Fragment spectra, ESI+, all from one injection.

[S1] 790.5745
(57.0695,5) C4H9+
(69.0709,4) C5H9+
(71.0846,4) C5H11+
(81.0520,5)
(86.0956,9) C5H12N+
(89.0597,7)
(146.9826,16)
(152.0663,5)
(181.0459,4)
(184.0739,100) C5H15NO4P+
(185.0757,12)
(195.0668,3)
(209.0790,5)
(267.0839,5)
(282.1298,9)
(341.1437,5)
(354.1508,5)
(366.2235,6)
(392.2843,4)
(478.3532,5)
(480.2888,4)
(534.3872,4)
(550.3683,6)
(564.3907,3)
(587.4246,6)
(589.5236,5)
(599.4293,6)
(611.5073,9)
(615.4243,33)
(616.4304,6)
(685.5035,6)
(686.5030,7)
(702.4963,13)
(703.5089,17) C45H70NO3P+•
(704.5151,12)
(735.4911,4)
Interpretation: Tentative composition C46H81NO7P+. Likely class: Glycerophospholipids. Eluted at 15.7 min.

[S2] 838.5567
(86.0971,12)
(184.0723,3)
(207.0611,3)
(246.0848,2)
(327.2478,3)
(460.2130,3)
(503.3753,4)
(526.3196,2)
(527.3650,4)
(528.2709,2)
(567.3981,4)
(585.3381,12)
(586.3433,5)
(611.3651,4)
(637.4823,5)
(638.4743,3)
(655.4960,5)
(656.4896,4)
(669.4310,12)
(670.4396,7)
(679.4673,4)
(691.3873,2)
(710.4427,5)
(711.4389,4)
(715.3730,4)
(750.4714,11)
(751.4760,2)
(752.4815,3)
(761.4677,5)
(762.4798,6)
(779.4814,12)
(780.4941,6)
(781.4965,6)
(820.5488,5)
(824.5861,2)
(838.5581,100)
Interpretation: Tentatively the lipid PC 36:3;O2 (C44H82NO10P, [M+Na]+). Eluted at 15.7 min.

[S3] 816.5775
(60.0806,4) C3H10N+
(67.0543,3)
(71.0725,3)
(71.0860,3)
(81.0697,3)
(86.0967,14) C5H12N+
(104.1064,4) C5H14NO+
(124.9997,16) C2H6O4P+
(166.0608,3)
(184.0732,100) C5H15NO4P+
(185.0762,5)
Interpretation: Tentative composition C44H83NO10P+. Likely class: Glycerophospholipids. Eluted at 15.8 min.

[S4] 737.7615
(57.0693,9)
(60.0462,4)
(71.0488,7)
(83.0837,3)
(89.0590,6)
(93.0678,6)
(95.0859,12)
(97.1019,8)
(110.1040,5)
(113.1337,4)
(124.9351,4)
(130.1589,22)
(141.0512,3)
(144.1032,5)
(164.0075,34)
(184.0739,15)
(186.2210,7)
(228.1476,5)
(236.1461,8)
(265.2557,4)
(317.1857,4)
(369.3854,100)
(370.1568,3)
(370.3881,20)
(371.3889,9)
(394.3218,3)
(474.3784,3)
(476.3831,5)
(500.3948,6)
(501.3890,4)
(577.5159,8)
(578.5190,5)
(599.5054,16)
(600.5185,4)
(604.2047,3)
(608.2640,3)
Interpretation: The ion at 369.3854 would be the monomer if this is a proton-bound dimer. Low-mass fragments fit 130.1589 C8H20N+, 95.0859 C7H11+, 71.0488 C4H7O+. Eluted at 15.9 min.

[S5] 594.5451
(55.0546,29) C4H7+
(56.0490,69) C3H6N+
(57.0706,59) C4H9+
(60.0451,28) C2H6NO+
(67.0547,46) C5H7+
(69.0701,29) C5H9+
(70.0730,29)
(71.0859,37) C5H11+
(76.0401,30) C2H6NO2+
(79.0543,22) C6H7+
(82.0657,45) C5H8N+
(83.0839,26)
(85.0649,29) C5H9O+
(85.1003,28) C6H13+
(89.0593,20)
(91.0546,28) C7H7+
(93.0695,72) C7H9+
(94.0649,75) C6H8N+
(95.0500,29) C6H7O+
(96.0844,19)
(97.1024,63)
(105.0687,37)
(108.0802,75) C7H10N+
(109.0637,24)
(111.0802,28) C7H11O+
(111.1172,47) C8H15+
(119.0858,21) C9H11+
(120.0878,27)
(133.1010,40) C10H13+
(139.1106,30)
(142.1213,39)
(147.1139,20)
(242.1754,21) C13H24NO3+
(276.2692,100) C19H34N+
(277.2731,32)
(324.2873,23)
Interpretation: Tentatively the lipid Cer 37:2;O3 (C37H71NO4, [M+H]+). This scan alone may not settle the call. Eluted at 16.1 min.

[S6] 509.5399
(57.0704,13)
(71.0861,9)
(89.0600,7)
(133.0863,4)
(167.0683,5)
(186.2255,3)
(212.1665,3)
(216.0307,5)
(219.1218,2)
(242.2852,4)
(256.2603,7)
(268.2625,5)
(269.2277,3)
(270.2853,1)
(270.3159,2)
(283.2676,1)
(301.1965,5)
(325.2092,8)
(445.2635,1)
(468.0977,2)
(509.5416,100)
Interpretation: Low-mass fragments fit 133.0863 C6H13O3+, 89.0600 C4H9O2+. Commonly read as 133.0863 (polyethylene glycol unit), 89.0600 (polyethylene glycol unit), though other structures fit. Eluted at 16.1 min.

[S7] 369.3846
(57.0705,27) C4H9+
(58.0731,2)
(74.0967,7) C4H12N+
(100.0765,2)
(130.1591,100) C8H20N+
(131.1634,9)
(156.1389,11) C9H18NO+
(369.3845,30) C23H49N2O+ (precursor)
Interpretation: Ion C23H49N2O+, likely [M+H]+ of C23H48N2O; structure open. Likely class: Organic carbonic acids and derivatives. Eluted at 16.1 min.
Structure candidates for C23H48N2O [M+H]+, most likely first: CCCCCCCCCCCCCCNC(=O)N(CCCC)CCCC (in silico), p=0.14; none of these, p=0.86

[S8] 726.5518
(57.0709,6)
(60.0441,4) C2H6NO+
(108.0820,5)
(111.1171,4) C8H15+
(163.1482,5) C12H19+
(184.0739,21) C9H12O4+•
(235.2039,4)
(252.2324,33) C16H30NO+
(259.2417,17) C19H31+
(260.2487,3)
(270.1708,4)
(270.2412,8)
(276.2677,13)
(277.2556,8)
(308.2581,6) C19H34NO2+
(322.2752,5) C20H36NO2+
(335.1646,3)
(348.2915,5)
(366.3008,14) C22H40NO3+
(367.3036,4)
(483.4794,4)
(498.4679,3)
(510.4672,14)
(511.4697,3)
(512.4742,4)
(516.4729,6)
(528.4783,33) C35H62NO2+ loss of C6H14O7
(529.4826,20) C32H65O5+ loss of C9H11NO4
(530.4853,23) C39H62+•
(546.4875,100) C35H64NO3+ loss of C6H12O6
(547.4908,34)
(548.4946,9)
(549.4915,5)
(708.5388,40)
(709.5438,34)
(710.5461,12)
Interpretation: Ion C41H76NO9+, likely [M+H]+ of C41H75NO9; structure open. Eluted at 16.3 min.

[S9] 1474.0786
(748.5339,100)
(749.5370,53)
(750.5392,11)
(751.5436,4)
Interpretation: The ion is C82H150N2NaO18+. This ion alone may not settle the call. Much of the strong signal is not assigned to this ion. Eluted at 16.3 min.

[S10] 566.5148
(56.0487,65)
(57.0697,100) C4H9+
(58.0282,15)
(60.0441,31)
(63.0442,15) C2H7O2+
(67.0541,59) C5H7+
(68.0488,25)
(69.0699,15) C5H9+
(70.0732,13)
(71.0854,19) C5H11+
(79.0539,16) C6H7+
(81.0683,26)
(82.0649,12)
(83.0852,14) C6H11+
(85.0998,25)
(89.0589,55)
(92.0584,16)
(93.0552,20) C3H9O3+
(94.0656,23)
(95.0633,15)
(97.0624,15)
(105.0683,19)
(109.0661,13)
(109.0989,16)
(111.1182,21)
(114.0884,15)
(115.0941,14)
(119.0847,18) C9H11+
(147.1158,22)
(183.1710,20)
(276.2662,46)
(283.2660,18)
(284.2936,49)
(294.2827,15)
(312.3249,32)
(312.3589,17)
Interpretation: Tentative composition C35H68NO4+. Eluted at 16.4 min.

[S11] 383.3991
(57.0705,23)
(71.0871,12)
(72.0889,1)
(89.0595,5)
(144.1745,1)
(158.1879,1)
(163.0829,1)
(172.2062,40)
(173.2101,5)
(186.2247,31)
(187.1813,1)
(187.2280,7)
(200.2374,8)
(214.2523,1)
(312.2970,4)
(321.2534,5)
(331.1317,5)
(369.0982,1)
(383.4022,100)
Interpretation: Low-mass fragments fit 172.2062 C11H26N+, 89.0595 C4H9O2+. Eluted at 16.5 min.

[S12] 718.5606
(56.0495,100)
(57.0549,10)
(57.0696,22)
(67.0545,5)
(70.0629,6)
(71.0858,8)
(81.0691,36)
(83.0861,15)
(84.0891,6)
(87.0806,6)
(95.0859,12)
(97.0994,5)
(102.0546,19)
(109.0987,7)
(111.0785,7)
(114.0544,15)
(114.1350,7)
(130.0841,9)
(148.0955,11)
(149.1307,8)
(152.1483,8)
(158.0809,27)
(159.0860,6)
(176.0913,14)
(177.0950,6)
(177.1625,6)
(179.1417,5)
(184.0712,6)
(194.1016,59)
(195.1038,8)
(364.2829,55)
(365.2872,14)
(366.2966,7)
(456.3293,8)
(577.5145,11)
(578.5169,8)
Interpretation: Low-mass fragments fit 158.0809 C7H12NO3+, 102.0546 C4H8NO2+, 95.0859 C7H11+, 87.0806 C5H11O+, 71.0858 C5H11+, 67.0545 C5H7+, 57.0696 C4H9+, 56.0495 C3H6N+. Eluted at 16.6 min.

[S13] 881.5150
(67.0541,1) C5H7+
(119.0839,2)
(144.1578,1)
(282.9533,1)
(283.0192,32) C6H13NaO9P+
(284.0262,2)
(319.2462,1)
(354.1246,3) C24H18O3+•
(410.1560,1)
(452.1985,1)
(453.2437,2) C31H33O3+
(489.3280,1)
(494.5578,1)
(498.2090,3)
(566.3329,1)
(571.1986,1)
(576.5084,6)
(599.5018,13) C37H68NaO4+
(599.5959,1)
(599.8774,1)
(602.5195,1)
(621.4860,1)
(622.4865,4)
(639.4875,3) C39H69NaO3P+
(640.4962,1)
(756.0246,1)
(809.9926,1)
(863.4321,1)
(863.5035,1) C45H77NaO12P+ loss of H2O
(881.5181,100) C45H79NaO13P+ (precursor)
Interpretation: Ion C45H79NaO13P+, likely [M+Na]+ of C45H79O13P; structure open. Likely class: Glycerophospholipids. Eluted at 16.6 min.

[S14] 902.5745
(67.0544,9) C5H7+
(81.0696,22) C6H9+
(83.0853,10) C6H11+
(95.0870,8)
(97.1024,7)
(106.0706,4)
(109.1024,8)
(110.0595,5)
(115.0750,8) C6H11O2+
(121.1007,13) C9H13+
(137.1320,8) C10H17+
(140.0587,9)
(145.1012,8) C11H13+
(149.1322,8) C11H17+
(159.1163,7) C12H15+
(162.1372,4)
(170.0828,6)
(175.1474,9) C13H19+
(188.0907,34)
(206.1014,12)
(217.1945,9) C16H25+
(263.2379,17) C18H31O+
(268.0555,8)
(286.0698,7)
(286.9911,55) C9H5NO10+•
(287.9991,9)
(288.9959,8)
(304.9984,5)
(319.2651,9)
(337.2766,6)
(450.3234,4)
(473.1196,4)
(599.5052,100) C39H67O4+
(600.5104,62) C35H71NO4P+
(601.5095,19)
(602.5148,7)
Interpretation: Tentative composition C47H85NO13P+. Eluted at 16.7 min.

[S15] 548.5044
(55.0545,52) C4H7+
(56.0499,55)
(57.0700,46) C4H9+
(60.0446,60)
(67.0555,31)
(69.0700,47) C5H9+
(69.0854,11)
(70.0739,15)
(71.0860,28) C5H11+
(79.0550,32) C6H7+
(81.0704,30) C6H9+
(83.0856,38) C6H11+
(85.1004,15) C6H13+
(86.0608,53)
(93.0698,50) C7H9+
(94.0654,17)
(95.0860,47) C7H11+
(96.0811,48)
(97.1011,42) C7H13+
(105.0701,40) C8H9+
(107.0860,17) C8H11+
(108.0807,40)
(109.1017,18) C8H13+
(119.0854,20) C9H11+
(121.1012,10) C9H13+
(133.1004,29) C10H13+
(135.1167,11) C10H15+
(137.0937,10)
(147.1159,22)
(194.1919,11)
(219.2112,22) C16H27+
(259.2445,12)
(276.2706,100)
(277.2730,43)
(294.2807,15)
(362.3076,10)
Interpretation: Tentative composition C35H66NO3+. The call may need more than this one scan. Eluted at 16.7 min.

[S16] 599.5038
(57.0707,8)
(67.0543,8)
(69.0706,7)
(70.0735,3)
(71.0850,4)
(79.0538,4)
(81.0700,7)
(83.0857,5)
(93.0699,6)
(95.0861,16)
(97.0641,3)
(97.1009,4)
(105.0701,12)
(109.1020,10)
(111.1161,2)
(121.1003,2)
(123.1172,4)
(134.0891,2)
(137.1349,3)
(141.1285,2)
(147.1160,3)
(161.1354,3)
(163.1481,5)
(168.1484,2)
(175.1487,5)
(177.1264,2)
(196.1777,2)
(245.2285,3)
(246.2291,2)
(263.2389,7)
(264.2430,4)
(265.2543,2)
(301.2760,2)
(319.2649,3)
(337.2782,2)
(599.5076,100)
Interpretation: Low-mass fragments fit 163.1481 C12H19+, 123.1172 C9H15+, 105.0701 C8H9+, 97.1009 C7H13+, 93.0699 C7H9+, 83.0857 C6H11+, 81.0700 C6H9+, 79.0538 C6H7+, 67.0543 C5H7+. Eluted at 17.1 min.

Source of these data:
Species: Tolypocladium inflatum
Instrument: 6545 Q-TOF LC/MS
Preparation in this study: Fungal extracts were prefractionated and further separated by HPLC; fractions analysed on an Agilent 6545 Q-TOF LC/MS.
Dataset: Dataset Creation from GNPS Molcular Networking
Tags: fungi, peptaibols, peptaibiotics, tolypocladamide
Accession: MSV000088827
